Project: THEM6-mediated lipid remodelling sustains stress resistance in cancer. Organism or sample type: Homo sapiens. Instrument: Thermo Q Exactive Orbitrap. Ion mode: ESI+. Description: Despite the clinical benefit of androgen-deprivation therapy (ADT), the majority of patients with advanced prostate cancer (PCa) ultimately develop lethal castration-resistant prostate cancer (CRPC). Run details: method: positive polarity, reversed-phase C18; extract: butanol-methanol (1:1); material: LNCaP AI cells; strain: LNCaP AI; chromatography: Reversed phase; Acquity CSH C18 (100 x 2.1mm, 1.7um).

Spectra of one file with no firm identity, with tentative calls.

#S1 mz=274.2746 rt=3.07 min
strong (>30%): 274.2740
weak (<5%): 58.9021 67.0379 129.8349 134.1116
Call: Best ion formula, uncertain: C16H36NO2+.

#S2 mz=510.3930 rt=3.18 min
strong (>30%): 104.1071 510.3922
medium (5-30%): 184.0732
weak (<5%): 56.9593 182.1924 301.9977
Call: Tentatively the lipid LPC O-18:0 (C26H56NO6P, [M+H]+). Estimated probability 0.58.

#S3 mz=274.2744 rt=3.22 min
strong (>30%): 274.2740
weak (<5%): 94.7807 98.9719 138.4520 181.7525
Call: Best ion formula, uncertain: C16H36NO2+. A better scan would help confirm this.

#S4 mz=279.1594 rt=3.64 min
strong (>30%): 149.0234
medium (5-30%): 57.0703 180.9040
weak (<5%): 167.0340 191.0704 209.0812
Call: Tentatively MEHP, CCCCC(CC)COC(=O)c1ccccc1C(=O)O (C16H22O4, [M+H]+). Likely class: Benzene and substituted derivatives. Estimated probability 0.65.
Ranked candidates for C16H22O4 [M+H]+: MEHP, CCCCC(CC)COC(=O)c1ccccc1C(=O)O 0.65; Octyl hydrogen phthalate, CCCCCCCCOC(=O)c1ccccc1C(=O)O 0.04; none of these 0.31

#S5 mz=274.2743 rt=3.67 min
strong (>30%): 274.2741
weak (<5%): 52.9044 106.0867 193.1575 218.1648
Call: Ion formula C16H36NO2+; adduct and structure open.

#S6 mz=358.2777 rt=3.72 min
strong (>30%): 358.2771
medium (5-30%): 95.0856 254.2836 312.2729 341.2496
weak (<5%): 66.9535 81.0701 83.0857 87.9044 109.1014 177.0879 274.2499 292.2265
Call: Mass differences fit CH2O2 to 312.2729. Ion C20H40NO2S+, likely [M+H]+ of C20H39NO2S; structure open. Estimated probability 0.83.
Ranked candidates for C20H39NO2S [M+H]+: CCCCCCCCCCCCCCCCC1NC(C(=O)O)CS1 (in silico) 0.14; CCCCCCCCC=CCCCCCCCNC(CS)C(=O)O (in silico) 0.03; none of these 0.83

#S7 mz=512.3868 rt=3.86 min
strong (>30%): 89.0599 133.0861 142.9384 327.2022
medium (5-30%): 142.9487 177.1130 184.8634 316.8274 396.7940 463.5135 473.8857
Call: By mass alone: 133.0861 C6H13O3+, 89.0599 C4H9O2+. No formula scored well. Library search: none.

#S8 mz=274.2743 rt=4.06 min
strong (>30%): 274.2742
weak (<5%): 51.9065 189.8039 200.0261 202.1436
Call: Ion formula C16H36NO2+; adduct and structure open.

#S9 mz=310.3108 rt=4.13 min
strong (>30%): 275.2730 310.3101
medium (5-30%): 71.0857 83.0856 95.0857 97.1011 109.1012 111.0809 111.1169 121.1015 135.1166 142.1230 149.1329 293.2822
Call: Mass differences fit H2O + NH3 to 275.2730. Ion C20H40NO+, likely [M+H]+ of C20H39NO; structure open. Estimated probability 0.82.

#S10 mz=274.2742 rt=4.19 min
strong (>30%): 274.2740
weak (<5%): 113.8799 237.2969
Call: Best ion formula, uncertain: C16H36NO2+. A better scan would help confirm this.

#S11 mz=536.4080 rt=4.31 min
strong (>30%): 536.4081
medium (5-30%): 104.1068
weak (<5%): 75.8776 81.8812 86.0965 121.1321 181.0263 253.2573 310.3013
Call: Ion formula C28H59NO6P+; adduct and structure open. Estimated probability 0.98.

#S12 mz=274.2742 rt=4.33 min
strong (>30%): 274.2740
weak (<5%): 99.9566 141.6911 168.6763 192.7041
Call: Best ion formula, uncertain: C16H36NO2+. A better scan would help confirm this.

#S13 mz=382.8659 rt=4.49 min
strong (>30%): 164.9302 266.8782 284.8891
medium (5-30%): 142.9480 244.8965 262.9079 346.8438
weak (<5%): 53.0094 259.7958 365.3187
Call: Likely inorganic or metal-containing ion. Estimated probability 0.80.

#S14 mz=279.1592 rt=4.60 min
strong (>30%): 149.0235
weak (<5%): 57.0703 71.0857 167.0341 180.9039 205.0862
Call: Tentatively MEHP, CCCCC(CC)COC(=O)c1ccccc1C(=O)O (C16H22O4, [M+H]+). Estimated probability 0.66.
Ranked candidates for C16H22O4 [M+H]+: MEHP, CCCCC(CC)COC(=O)c1ccccc1C(=O)O 0.66; Octyl hydrogen phthalate, CCCCCCCCOC(=O)c1ccccc1C(=O)O 0.04; none of these 0.30

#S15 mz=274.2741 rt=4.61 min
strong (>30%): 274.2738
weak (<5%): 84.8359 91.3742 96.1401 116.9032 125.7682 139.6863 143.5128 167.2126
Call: Best ion formula, uncertain: C16H36NO2+. A better scan would help confirm this.
